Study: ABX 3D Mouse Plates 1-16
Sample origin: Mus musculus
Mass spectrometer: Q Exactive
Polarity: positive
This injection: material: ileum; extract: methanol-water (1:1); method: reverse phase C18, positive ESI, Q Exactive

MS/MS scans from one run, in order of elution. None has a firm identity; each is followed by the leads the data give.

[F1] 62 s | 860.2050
81.034	369	C5H5O+
128.126	34
136.062	999	C5H6N5+
161.060	157
204.087	38
240.213	37
499.944	47
[M+H]+ of C30H39N9O17P2; a weak lead is Cc1cn(C2CC(O)C(COP(=O)(O)OC3CC(n4cc(C)c(=O)[nH]c4=O)OC3COP(=O)(O)OC3CC(n4cnc5c(N)ncnc54)OC3CO)O2)c(=O)[nH]c1=O or something close to it. Likely class: Pyrimidine nucleotides.
Candidates for C30H39N9O17P2 [M+H]+, with the chance of each: Cc1cn(C2CC(O)C(COP(=O)(O)OC3CC(n4cc(C)c(=O)[nH]c4=O)OC3COP(=O)(O)OC3CC(n4cnc5c(N)ncnc54)OC3CO)O2)c(=O)[nH]c1=O 0.23; Cc1cn(C2CC(OP(=O)(O)OCC3OC(n4cc(C)c(=O)[nH]c4=O)CC3OP(=O)(O)OCC3OC(n4cnc5c(N)ncnc54)CC3O)C(CO)O2)c(=O)[nH]c1=O 0.18; Cc1cn(C2CC(O)C(COP(=O)(O)OC3CC(n4cnc5c(N)ncnc54)OC3COP(=O)(O)OC3CC(n4cc(C)c(=O)[nH]c4=O)OC3CO)O2)c(=O)[nH]c1=O 0.16; something else 0.43

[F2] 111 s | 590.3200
70.065	117	C4H8N+
72.081	546	C4H10N+
84.081	80	C5H10N+
86.097	999	C5H12N+
87.100	91
88.039	67	C3H6NO2+
88.053	74
173.130	91	C8H17N2O2+
216.098	146	C8H14N3O4+
448.789	74
520.532	68
Ion formula probably C29H44N5O8+. This ion alone may not settle the call.

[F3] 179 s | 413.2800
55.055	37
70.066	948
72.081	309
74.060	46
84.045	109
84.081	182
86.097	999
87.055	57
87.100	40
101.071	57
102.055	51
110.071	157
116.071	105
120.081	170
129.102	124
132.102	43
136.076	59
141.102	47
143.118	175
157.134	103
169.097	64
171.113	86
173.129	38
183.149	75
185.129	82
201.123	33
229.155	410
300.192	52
Candidate ion formulas, none certain: C25H37N2O3+ 0.76. The first would be C25H36N2O3 as [M+H]+. Under C25H37N2O3+: peaks explained: 229.155 C11H21N2O3+, 185.129 C9H17N2O2+, 183.149 C10H19N2O+, 171.113 C8H15N2O2+, 169.097 C8H13N2O2+, 157.134 C8H17N2O+, 143.118 C7H15N2O+, 141.102 C7H13N2O+, 136.076 C8H10NO+, 132.102 C6H14NO2+, 120.081 C8H10N+, 116.071 C5H10NO2+, 102.055 C4H8NO2+, 101.071 C4H9N2O+, 87.055 C3H7N2O+, 86.097 C5H12N+, 84.081 C5H10N+, 84.045 C4H6NO+, 74.060 C3H8NO+, 72.081 C4H10N+, 70.066 C4H8N+. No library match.
